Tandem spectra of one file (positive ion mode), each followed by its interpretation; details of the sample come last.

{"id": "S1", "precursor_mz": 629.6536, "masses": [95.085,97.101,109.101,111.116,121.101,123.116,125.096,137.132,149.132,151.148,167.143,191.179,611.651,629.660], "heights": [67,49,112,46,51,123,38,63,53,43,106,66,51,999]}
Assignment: Ion formula probably C44H85O+. tR 4163 s.
Peaks: 95.085 C7H11+; 97.101 C7H13+; 109.101 C8H13+; 111.116 C8H15+; 121.101 C9H13+; 123.116 C9H15+; 125.096 C8H13O+; 137.132 C10H17+; 149.132 C11H17+; 151.148 C11H19+; 167.143 C11H19O+; 191.179 C14H23+; 629.660 C44H85O+ precursor

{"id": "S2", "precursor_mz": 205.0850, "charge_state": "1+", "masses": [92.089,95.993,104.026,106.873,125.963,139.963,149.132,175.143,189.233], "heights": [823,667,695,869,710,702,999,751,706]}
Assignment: Ion formula probably C12H13O3+. tR 4166 s.

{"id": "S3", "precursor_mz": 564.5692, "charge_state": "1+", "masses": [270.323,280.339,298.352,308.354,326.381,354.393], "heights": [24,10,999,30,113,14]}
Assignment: Ion formula probably C37H74NO2+. Some main peaks are unassigned, so the spectrum may be mixed. tR 4166 s.

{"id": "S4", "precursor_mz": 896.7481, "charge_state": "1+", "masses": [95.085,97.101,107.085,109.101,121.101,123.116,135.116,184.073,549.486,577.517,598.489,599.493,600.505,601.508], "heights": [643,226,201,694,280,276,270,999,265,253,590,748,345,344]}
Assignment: By mass alone: 135.116 C10H15+, 123.116 C9H15+, 121.101 C9H13+, 109.101 C8H13+, 107.085 C8H11+, 97.101 C7H13+, 95.085 C7H11+. No formula scored well. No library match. tR 4167 s.

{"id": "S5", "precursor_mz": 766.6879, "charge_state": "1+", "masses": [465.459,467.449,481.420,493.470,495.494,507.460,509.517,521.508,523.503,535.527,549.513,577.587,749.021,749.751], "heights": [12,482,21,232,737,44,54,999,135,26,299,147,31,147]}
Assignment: Ion formula probably C47H92NO6+. tR 4175 s.

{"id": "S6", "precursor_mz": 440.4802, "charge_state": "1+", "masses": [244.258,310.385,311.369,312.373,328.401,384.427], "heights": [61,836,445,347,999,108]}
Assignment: The ion is C29H62NO+. This scan alone may not settle the call. tR 4175 s.

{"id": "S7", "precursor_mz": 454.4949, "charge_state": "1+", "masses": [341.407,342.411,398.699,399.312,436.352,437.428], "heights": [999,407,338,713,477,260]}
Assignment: The ion is C30H64NO+. This scan alone may not settle the call. tR 4186 s.

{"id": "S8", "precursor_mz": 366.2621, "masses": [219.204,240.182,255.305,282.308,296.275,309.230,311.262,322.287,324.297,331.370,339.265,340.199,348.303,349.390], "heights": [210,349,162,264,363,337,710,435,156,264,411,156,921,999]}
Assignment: Ion formula probably C21H36NO4+. tR 4187 s.

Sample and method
Sample origin: Homo sapiens
Acquired on: LTQ Orbitrap Velos
Treatment: mock infection
Extract: MPLEx chloroform phase (lipids)
Method: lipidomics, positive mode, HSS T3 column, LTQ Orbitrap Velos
Time: 36 h
Material: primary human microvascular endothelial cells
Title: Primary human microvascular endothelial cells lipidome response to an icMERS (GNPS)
